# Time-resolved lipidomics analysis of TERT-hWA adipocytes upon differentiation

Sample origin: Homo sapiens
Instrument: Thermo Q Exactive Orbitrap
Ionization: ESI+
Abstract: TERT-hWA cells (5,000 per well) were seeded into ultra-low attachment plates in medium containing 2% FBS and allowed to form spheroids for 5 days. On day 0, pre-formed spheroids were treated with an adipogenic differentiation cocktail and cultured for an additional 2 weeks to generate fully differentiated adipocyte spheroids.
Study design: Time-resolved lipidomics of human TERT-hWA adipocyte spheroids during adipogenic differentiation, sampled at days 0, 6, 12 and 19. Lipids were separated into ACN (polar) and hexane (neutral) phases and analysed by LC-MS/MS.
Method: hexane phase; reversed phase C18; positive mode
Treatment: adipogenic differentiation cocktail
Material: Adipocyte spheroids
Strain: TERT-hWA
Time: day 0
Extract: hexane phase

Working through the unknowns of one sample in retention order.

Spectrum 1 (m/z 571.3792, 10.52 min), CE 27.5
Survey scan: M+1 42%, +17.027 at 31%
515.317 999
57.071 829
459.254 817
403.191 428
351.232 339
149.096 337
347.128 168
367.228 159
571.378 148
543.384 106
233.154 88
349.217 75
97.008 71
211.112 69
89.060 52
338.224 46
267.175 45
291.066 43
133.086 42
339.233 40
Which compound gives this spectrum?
Losses from the precursor: CO to 543.384, C4H8 to 515.317. Low-mass fragments fit 149.096 C10H13O+, 89.060 C4H9O2+. No formula scored well. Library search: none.

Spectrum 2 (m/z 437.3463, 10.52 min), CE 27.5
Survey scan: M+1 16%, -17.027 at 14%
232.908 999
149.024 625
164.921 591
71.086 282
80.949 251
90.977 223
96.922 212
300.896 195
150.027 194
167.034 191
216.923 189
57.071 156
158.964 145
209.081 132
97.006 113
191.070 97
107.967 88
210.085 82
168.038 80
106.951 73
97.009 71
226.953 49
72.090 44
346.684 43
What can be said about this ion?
Ion formula C26H46NO4+; adduct and structure open. What was isolated is the M+1 isotope of that ion.

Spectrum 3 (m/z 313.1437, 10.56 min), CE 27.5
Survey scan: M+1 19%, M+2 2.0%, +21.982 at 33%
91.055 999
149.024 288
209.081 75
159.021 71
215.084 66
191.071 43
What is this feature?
Likely Benzyl butyl phthalate, CCCCOC(=O)c1ccccc1C(=O)OCc1ccccc1 or a close isomer (C19H20O4, [M+H]+). Likely class: Benzene and substituted derivatives. Confidence 0.83.
Possible structures for C19H20O4 [M+H]+ (probability): Benzyl butyl phthalate, CCCCOC(=O)c1ccccc1C(=O)OCc1ccccc1, p=0.83; other, p=0.17
Assigned peaks: m/z 91.055 C7H7+; m/z 149.024 C8H5O3+; m/z 191.071 C11H11O3+; m/z 209.081 C11H13O4+

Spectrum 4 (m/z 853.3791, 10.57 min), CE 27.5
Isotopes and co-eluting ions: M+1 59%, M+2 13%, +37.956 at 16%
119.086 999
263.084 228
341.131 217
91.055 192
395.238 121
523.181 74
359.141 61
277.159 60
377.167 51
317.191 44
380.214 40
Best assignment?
[M+H]+ of C53H58O6P2; a weak lead is CC(C)(c1ccccc1)c1ccc(OP2OCC3(CO2)COP(Oc2ccc(C(C)(C)c4ccccc4)cc2C(C)(C)c2ccccc2)OC3)c(C(C)(C)c2ccccc2)c1 or something close to it. Confidence 0.51.
Possible structures for C53H58O6P2 [M+H]+ (probability): CC(C)(c1ccccc1)c1ccc(OP2OCC3(CO2)COP(Oc2ccc(C(C)(C)c4ccccc4)cc2C(C)(C)c2ccccc2)OC3)c(C(C)(C)c2ccccc2)c1, p=0.26; CC(C)(c1ccccc1)c1ccc(OP2OCC3(CO2)COP(Oc2ccc(C(C)(C)c4ccccc4)cc2C(C)(C)c2ccccc2)OC3)c(CCCc2ccccc2)c1, p=0.06; other, p=0.68
Assigned peaks: m/z 91.055 C7H7+; m/z 119.086 C9H11+; m/z 263.084 C14H16O3P+; m/z 277.159 C20H21O+; m/z 317.191 C23H25O+; m/z 341.131 C20H22O3P+; m/z 395.238 C29H31O+; m/z 523.181 C29H33O5P2+

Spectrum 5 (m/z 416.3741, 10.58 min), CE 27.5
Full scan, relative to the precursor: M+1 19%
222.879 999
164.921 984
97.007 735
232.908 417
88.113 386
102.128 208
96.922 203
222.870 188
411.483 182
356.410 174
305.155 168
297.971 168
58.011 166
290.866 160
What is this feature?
Ion formula probably C24H50NO4+. This scan alone may not settle the call. Some main peaks are unassigned, so the spectrum may be mixed.

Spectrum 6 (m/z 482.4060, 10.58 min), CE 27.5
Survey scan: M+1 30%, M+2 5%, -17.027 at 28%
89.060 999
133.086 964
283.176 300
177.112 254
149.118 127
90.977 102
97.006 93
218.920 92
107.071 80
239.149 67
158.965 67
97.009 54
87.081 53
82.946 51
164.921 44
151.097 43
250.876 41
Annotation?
Likely formula C25H52O7 ([M+NH4]+, ion C25H56NO7+). Likely class: Organooxygen compounds. Confidence 0.89.
Possible structures for C25H52O7 [M+NH4]+ (probability): CCCCCCCCCCCCCOCCOCCOCCOCCOCCOCCO, p=0.27; CCCCCCCCCCCC(C)OCCOCCOCCOCCOCCOCCO (in silico), p=0.08; other, p=0.65
Assigned peaks: m/z 87.081 C5H11O+; m/z 107.071 C4H11O3+; m/z 149.118 C7H17O3+; m/z 151.097 C6H15O4+; m/z 239.149 C10H23O6+; m/z 283.176 C12H27O7+

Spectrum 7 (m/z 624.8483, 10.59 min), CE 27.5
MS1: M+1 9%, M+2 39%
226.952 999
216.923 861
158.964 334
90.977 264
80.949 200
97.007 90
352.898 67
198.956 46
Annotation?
Likely inorganic or metal-containing ion. Confidence 0.80.

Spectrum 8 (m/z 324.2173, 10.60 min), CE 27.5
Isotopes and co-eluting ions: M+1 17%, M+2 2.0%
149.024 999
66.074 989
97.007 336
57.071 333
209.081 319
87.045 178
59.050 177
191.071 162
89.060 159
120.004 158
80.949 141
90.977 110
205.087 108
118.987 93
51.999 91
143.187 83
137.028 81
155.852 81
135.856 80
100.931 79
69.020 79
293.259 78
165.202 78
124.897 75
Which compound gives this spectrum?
Ion formula C18H30NO4+; adduct and structure open. Likely class: Benzene and substituted derivatives. This scan alone may not settle the call. Confidence 0.94.
Possible structures for C18H26O4 [M+NH4]+ (probability): 2-O-heptyl 1-O-propyl benzene-1,2-dicarboxylate, CCCCCCCOC(=O)c1ccccc1C(=O)OCCC, p=0.13; CCCOC(=O)c1ccccc1C(=O)OC(C(C)C)C(C)C, p=0.05; 4-O-heptyl 1-O-propyl benzene-1,4-dicarboxylate, CCCCCCCOC(=O)c1ccc(C(=O)OCCC)cc1, p=0.04; other, p=0.78
Assigned peaks: m/z 57.071 C4H9+; m/z 59.050 C3H7O+; m/z 87.045 C4H7O2+; m/z 149.024 C8H5O3+; m/z 209.081 C11H13O4+

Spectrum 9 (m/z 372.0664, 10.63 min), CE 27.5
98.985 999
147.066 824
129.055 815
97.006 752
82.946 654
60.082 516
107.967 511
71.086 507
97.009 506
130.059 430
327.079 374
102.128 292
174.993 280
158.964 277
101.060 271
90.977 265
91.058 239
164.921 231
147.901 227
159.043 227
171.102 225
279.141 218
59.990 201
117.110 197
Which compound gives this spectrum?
Low-mass fragments fit 171.102 C9H15O3+, 147.066 C6H11O4+, 129.055 C6H9O3+, 102.128 C6H16N+, 101.060 C5H9O2+. Candidate ion formulas, none certain: C15H19NO6PS+ (score 0.09, explains 42%). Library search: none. The spectrum may be mixed.

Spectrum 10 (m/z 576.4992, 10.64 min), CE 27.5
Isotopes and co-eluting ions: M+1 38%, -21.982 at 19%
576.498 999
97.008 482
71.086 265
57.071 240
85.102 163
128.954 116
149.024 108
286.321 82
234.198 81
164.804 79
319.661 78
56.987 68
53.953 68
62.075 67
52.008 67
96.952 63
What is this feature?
Ion formula probably C36H66NO4+. This scan alone may not settle the call.

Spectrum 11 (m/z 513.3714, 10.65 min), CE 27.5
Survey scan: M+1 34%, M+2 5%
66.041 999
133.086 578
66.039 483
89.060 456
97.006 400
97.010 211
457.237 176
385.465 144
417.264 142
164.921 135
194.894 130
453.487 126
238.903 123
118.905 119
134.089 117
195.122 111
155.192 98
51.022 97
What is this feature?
Ion formula C31H54KO3+; adduct and structure open. Another ion of the same compound would help confirm this. Some main peaks are unassigned, so the spectrum may be mixed.

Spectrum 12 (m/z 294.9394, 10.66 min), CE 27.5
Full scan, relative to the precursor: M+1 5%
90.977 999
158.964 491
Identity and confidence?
Likely inorganic or metal-containing ion. Confidence 0.80.

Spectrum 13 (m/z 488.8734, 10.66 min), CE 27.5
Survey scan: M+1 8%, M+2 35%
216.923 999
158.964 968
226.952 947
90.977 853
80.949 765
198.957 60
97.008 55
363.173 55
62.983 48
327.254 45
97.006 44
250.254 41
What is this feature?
Likely inorganic or metal-containing ion. Confidence 0.80.

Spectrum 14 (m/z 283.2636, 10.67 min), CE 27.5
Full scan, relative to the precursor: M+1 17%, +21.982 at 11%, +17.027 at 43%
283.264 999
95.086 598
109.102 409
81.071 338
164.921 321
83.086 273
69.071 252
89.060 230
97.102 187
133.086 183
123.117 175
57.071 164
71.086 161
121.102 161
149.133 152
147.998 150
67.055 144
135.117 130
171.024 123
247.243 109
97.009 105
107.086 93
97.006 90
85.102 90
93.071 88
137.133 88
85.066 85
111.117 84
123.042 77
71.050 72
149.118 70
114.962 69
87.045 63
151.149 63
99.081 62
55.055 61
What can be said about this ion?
Likely formula C18H34O2 ([M+H]+, ion C18H35O2+). Confidence 0.79.
Assigned peaks: m/z 55.055 C4H7+; m/z 57.071 C4H9+; m/z 67.055 C5H7+; m/z 69.071 C5H9+; m/z 71.050 C4H7O+; m/z 71.086 C5H11+; m/z 81.071 C6H9+; m/z 83.086 C6H11+; m/z 85.066 C5H9O+; m/z 85.102 C6H13+; m/z 87.045 C4H7O2+; m/z 93.071 C7H9+; m/z 95.086 C7H11+; m/z 97.102 C7H13+; m/z 99.081 C6H11O+; m/z 107.086 C8H11+; m/z 109.102 C8H13+; m/z 111.117 C8H15+; m/z 121.102 C9H13+; m/z 123.117 C9H15+; m/z 135.117 C10H15+; m/z 137.133 C10H17+; m/z 149.133 C11H17+; m/z 151.149 C11H19+; m/z 247.243 C18H31+; m/z 283.264 C18H35O2+ (precursor)

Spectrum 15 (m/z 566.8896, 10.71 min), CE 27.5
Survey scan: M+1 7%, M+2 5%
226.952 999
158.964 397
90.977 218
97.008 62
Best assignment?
Likely inorganic or metal-containing ion. Confidence 0.80.

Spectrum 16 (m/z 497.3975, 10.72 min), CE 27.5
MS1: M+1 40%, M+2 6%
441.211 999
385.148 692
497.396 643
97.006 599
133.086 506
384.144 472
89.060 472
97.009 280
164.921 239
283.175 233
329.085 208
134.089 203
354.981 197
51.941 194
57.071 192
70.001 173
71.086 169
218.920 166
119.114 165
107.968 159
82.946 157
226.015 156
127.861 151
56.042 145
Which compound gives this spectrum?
Ion formula C31H54NaO3+; adduct and structure open. Another ion of the same compound would help confirm this. Some main peaks are unassigned, so the spectrum may be mixed.
